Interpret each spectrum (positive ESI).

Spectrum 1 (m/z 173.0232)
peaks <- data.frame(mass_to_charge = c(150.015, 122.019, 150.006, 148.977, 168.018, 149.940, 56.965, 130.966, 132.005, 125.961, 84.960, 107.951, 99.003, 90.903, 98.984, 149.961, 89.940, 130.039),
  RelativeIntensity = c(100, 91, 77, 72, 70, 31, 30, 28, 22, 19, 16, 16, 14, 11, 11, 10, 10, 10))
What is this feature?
Ion formula probably C10H5O3+. Another ion of the same compound would help confirm this. Much of the strong signal is not assigned to this ion. Observed at 1.5 min.

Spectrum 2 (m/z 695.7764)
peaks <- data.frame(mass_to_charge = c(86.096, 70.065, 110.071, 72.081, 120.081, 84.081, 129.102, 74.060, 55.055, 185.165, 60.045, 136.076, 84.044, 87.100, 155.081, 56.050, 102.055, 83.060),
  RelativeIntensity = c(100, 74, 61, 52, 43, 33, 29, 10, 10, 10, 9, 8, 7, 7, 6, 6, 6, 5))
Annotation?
Fragments with one fitting formula: 155.081 C7H11N2O2+, 136.076 C8H10NO+, 129.102 C6H13N2O+, 120.081 C8H10N+, 110.071 C5H8N3+, 102.055 C4H8NO2+, 86.096 C5H12N+, 84.081 C5H10N+, 84.044 C4H6NO+, 83.060 C4H7N2+, 74.060 C3H8NO+, 72.081 C4H10N+, 70.065 C4H8N+, 60.045 C2H6NO+, 56.050 C3H6N+, 55.055 C4H7+. Observed at 4.4 min.

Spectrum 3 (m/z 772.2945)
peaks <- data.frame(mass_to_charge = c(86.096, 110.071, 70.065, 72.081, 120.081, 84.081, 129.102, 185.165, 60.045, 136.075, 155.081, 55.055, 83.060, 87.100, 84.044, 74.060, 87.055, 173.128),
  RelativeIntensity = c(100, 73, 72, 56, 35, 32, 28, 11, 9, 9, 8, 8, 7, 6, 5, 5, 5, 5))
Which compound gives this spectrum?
Fragments with one fitting formula: 155.081 C7H11N2O2+, 129.102 C6H13N2O+, 120.081 C8H10N+, 110.071 C5H8N3+, 87.055 C3H7N2O+, 86.096 C5H12N+, 84.081 C5H10N+, 84.044 C4H6NO+, 83.060 C4H7N2+, 74.060 C3H8NO+, 72.081 C4H10N+, 70.065 C4H8N+, 60.045 C2H6NO+, 55.055 C4H7+. Observed at 4.4 min.

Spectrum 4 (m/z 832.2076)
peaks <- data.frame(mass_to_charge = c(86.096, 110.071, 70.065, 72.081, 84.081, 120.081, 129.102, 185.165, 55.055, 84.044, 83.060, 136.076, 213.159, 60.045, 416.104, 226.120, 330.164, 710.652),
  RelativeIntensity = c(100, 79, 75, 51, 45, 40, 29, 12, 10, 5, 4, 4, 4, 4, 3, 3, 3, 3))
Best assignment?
Fragments with one fitting formula: 129.102 C6H13N2O+, 120.081 C8H10N+, 110.071 C5H8N3+, 86.096 C5H12N+, 84.081 C5H10N+, 72.081 C4H10N+, 70.065 C4H8N+, 55.055 C4H7+. Observed at 4.4 min.

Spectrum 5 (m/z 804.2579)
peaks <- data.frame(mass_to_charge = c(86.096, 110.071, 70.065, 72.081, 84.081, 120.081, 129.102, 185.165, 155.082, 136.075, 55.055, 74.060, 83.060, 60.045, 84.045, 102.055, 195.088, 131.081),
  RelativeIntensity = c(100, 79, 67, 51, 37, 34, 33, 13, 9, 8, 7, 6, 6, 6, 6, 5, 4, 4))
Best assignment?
Fragments with one fitting formula: 155.082 C7H11N2O2+, 136.075 C8H10NO+, 129.102 C6H13N2O+, 120.081 C8H10N+, 110.071 C5H8N3+, 86.096 C5H12N+, 84.081 C5H10N+, 84.045 C4H6NO+, 83.060 C4H7N2+, 74.060 C3H8NO+, 72.081 C4H10N+, 70.065 C4H8N+, 60.045 C2H6NO+, 55.055 C4H7+. Observed at 4.4 min.

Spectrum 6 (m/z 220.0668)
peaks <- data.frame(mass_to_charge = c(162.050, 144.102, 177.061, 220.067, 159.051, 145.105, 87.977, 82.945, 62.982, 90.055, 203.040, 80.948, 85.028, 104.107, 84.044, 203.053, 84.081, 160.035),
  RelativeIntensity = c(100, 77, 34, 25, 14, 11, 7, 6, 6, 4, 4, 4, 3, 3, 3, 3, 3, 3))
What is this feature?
Precursor loses HNCO to 177.061. Observed at 0.3 min.

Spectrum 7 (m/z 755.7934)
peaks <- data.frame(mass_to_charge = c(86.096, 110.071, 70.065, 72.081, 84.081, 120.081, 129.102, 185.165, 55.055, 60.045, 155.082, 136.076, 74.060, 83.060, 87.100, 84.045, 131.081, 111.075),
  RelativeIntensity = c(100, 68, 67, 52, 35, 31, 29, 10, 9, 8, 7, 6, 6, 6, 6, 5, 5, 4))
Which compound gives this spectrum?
Fragments with one fitting formula: 155.082 C7H11N2O2+, 136.076 C8H10NO+, 129.102 C6H13N2O+, 120.081 C8H10N+, 110.071 C5H8N3+, 86.096 C5H12N+, 84.081 C5H10N+, 83.060 C4H7N2+, 74.060 C3H8NO+, 72.081 C4H10N+, 70.065 C4H8N+, 60.045 C2H6NO+, 55.055 C4H7+. Observed at 4.4 min.

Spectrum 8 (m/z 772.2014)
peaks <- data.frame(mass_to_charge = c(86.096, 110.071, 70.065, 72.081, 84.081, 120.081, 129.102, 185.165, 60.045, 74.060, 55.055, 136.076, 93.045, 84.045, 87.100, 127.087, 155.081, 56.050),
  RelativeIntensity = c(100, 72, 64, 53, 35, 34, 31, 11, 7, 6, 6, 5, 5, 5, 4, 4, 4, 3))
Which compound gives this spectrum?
Fragments with one fitting formula: 136.076 C8H10NO+, 129.102 C6H13N2O+, 120.081 C8H10N+, 110.071 C5H8N3+, 93.045 C5H5N2+, 86.096 C5H12N+, 84.081 C5H10N+, 74.060 C3H8NO+, 72.081 C4H10N+, 70.065 C4H8N+, 60.045 C2H6NO+, 55.055 C4H7+. Observed at 4.4 min.

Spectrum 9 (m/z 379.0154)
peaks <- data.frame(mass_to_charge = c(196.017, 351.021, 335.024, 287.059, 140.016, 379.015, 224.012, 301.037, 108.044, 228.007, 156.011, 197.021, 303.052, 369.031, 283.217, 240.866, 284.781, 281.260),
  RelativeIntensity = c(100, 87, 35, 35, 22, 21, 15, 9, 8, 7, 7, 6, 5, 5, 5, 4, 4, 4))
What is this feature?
Precursor loses CO to 351.021. Fragments with one fitting formula: 108.044 C6H6NO+. Observed at 2.4 min.

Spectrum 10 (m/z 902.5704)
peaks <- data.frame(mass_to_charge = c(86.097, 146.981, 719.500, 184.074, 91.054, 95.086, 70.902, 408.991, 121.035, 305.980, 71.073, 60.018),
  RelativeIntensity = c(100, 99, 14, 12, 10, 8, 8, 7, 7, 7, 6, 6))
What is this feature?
Fragments with one fitting formula: 95.086 C7H11+, 91.054 C7H7+, 86.097 C5H12N+. Observed at 8.4 min.

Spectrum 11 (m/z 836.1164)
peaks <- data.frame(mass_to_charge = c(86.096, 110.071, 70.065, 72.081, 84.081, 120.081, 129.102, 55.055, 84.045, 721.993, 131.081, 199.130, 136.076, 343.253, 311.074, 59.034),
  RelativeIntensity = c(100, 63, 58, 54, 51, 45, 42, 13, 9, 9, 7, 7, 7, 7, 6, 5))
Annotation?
Fragments with one fitting formula: 136.076 C8H10NO+, 129.102 C6H13N2O+, 120.081 C8H10N+, 110.071 C5H8N3+, 86.096 C5H12N+, 84.081 C5H10N+, 84.045 C4H6NO+, 72.081 C4H10N+, 70.065 C4H8N+, 55.055 C4H7+. Observed at 4.6 min.

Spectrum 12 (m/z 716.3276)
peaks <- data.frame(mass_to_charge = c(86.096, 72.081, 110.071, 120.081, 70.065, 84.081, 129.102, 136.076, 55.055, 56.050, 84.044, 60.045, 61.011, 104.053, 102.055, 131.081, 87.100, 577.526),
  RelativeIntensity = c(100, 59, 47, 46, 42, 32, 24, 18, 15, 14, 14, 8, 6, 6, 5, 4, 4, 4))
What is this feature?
Fragments with one fitting formula: 136.076 C8H10NO+, 129.102 C6H13N2O+, 120.081 C8H10N+, 110.071 C5H8N3+, 102.055 C4H8NO2+, 86.096 C5H12N+, 84.081 C5H10N+, 84.044 C4H6NO+, 72.081 C4H10N+, 70.065 C4H8N+, 60.045 C2H6NO+, 56.050 C3H6N+, 55.055 C4H7+. Observed at 4.7 min.

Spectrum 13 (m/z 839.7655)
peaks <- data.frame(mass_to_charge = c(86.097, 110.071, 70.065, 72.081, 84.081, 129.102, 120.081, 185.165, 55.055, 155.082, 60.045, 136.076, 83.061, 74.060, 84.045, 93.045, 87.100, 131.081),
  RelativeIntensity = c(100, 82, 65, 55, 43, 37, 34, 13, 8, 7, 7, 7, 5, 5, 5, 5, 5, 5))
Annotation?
Fragments with one fitting formula: 155.082 C7H11N2O2+, 136.076 C8H10NO+, 129.102 C6H13N2O+, 120.081 C8H10N+, 110.071 C5H8N3+, 93.045 C5H5N2+, 86.097 C5H12N+, 84.081 C5H10N+, 84.045 C4H6NO+, 83.061 C4H7N2+, 74.060 C3H8NO+, 72.081 C4H10N+, 70.065 C4H8N+, 60.045 C2H6NO+, 55.055 C4H7+. Observed at 4.4 min.

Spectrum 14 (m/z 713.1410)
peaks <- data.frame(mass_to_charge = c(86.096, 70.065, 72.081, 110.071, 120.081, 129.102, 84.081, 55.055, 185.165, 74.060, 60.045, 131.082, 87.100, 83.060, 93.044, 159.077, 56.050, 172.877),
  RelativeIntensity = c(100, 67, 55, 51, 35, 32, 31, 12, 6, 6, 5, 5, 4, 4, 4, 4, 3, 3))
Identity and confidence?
Fragments with one fitting formula: 129.102 C6H13N2O+, 120.081 C8H10N+, 110.071 C5H8N3+, 86.096 C5H12N+, 84.081 C5H10N+, 74.060 C3H8NO+, 72.081 C4H10N+, 70.065 C4H8N+, 60.045 C2H6NO+, 55.055 C4H7+. Observed at 4.5 min.

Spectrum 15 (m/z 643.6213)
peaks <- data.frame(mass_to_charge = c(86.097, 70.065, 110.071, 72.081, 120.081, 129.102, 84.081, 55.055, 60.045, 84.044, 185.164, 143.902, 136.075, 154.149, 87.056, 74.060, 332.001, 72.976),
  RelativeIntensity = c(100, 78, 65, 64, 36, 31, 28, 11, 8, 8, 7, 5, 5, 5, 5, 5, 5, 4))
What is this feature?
Fragments with one fitting formula: 136.075 C8H10NO+, 129.102 C6H13N2O+, 120.081 C8H10N+, 110.071 C5H8N3+, 87.056 C3H7N2O+, 86.097 C5H12N+, 84.081 C5H10N+, 84.044 C4H6NO+, 72.081 C4H10N+, 70.065 C4H8N+, 60.045 C2H6NO+, 55.055 C4H7+. Observed at 4.4 min.

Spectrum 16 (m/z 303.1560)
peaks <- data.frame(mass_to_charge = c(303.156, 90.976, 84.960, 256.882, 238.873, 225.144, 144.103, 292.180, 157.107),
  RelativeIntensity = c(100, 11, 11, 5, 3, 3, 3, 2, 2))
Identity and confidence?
Ion formula probably C16H24NaO4+. A better scan would help confirm this. Observed at 4.5 min.

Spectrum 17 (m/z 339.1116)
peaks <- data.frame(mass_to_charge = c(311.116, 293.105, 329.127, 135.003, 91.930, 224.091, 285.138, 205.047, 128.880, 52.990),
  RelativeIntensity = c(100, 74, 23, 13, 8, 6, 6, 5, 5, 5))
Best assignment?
Ranked ion formulas (unconfirmed): C16H20ClN2O4+ 0.09. Precursor loses CH2O2 to 293.105. Observed at 4.7 min.

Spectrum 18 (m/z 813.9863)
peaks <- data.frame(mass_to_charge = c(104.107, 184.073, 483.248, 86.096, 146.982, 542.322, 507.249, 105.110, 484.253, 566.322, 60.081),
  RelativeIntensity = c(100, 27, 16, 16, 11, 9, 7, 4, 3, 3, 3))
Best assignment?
Fragments with one fitting formula: 104.107 C5H14NO+, 86.096 C5H12N+. Observed at 6.1 min.

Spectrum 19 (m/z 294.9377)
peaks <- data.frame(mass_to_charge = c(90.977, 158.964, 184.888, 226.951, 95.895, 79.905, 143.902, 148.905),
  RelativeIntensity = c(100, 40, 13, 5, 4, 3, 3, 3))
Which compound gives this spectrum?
Reads as inorganic or metal-containing ion. (p = 0.80). Observed at 9.1 min.

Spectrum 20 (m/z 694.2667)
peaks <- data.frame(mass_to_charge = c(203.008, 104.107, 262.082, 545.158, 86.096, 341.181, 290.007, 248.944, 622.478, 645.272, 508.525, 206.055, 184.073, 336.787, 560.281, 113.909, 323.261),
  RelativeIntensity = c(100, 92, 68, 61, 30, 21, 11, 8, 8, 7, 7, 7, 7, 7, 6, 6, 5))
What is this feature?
Ranked ion formulas (unconfirmed): C28H44N3O17+ 0.39. Fragments with one fitting formula: 104.107 C5H14NO+, 86.096 C5H12N+. Observed at 5.8 min.

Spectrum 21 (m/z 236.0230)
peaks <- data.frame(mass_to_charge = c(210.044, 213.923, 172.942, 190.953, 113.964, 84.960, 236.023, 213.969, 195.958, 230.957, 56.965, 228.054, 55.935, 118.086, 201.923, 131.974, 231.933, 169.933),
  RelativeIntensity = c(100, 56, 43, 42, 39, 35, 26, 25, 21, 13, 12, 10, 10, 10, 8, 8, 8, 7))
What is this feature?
Reads as inorganic or metal-containing ion. (p = 0.80). Observed at 1.5 min.

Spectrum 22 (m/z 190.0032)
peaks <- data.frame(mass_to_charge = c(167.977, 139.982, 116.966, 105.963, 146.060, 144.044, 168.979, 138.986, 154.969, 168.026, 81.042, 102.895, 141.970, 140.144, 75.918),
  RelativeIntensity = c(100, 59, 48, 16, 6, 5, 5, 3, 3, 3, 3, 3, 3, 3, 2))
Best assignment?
Reads as inorganic or metal-containing ion. (p = 0.80). Observed at 2.5 min.

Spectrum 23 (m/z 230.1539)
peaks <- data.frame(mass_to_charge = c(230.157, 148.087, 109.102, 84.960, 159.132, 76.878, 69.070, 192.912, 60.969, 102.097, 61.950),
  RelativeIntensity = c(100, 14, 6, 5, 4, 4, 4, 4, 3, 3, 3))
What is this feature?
Fragments with one fitting formula: 109.102 C8H13+, 69.070 C5H9+. Observed at 5.3 min.

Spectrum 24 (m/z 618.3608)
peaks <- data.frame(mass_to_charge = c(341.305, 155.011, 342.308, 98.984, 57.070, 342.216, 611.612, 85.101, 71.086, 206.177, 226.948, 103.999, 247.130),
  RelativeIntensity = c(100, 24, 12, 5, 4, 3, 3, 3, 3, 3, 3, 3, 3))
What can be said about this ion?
Probably LPI 18:0, C27H53O12P, as [M+NH4]+. (p = 0.78). Observed at 6.7 min.
Fragment ions: 57.070 C4H9+; 98.984 H4O4P+; 155.011 C3H8O5P+; 341.305 C21H41O3+

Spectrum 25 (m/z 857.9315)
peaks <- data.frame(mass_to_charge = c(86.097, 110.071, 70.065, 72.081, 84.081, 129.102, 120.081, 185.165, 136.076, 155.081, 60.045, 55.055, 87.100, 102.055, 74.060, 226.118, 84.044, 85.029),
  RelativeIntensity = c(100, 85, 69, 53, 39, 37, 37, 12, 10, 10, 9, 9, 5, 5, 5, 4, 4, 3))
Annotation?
Fragments with one fitting formula: 155.081 C7H11N2O2+, 136.076 C8H10NO+, 129.102 C6H13N2O+, 120.081 C8H10N+, 110.071 C5H8N3+, 86.097 C5H12N+, 84.081 C5H10N+, 72.081 C4H10N+, 70.065 C4H8N+, 60.045 C2H6NO+, 55.055 C4H7+. Observed at 4.4 min.
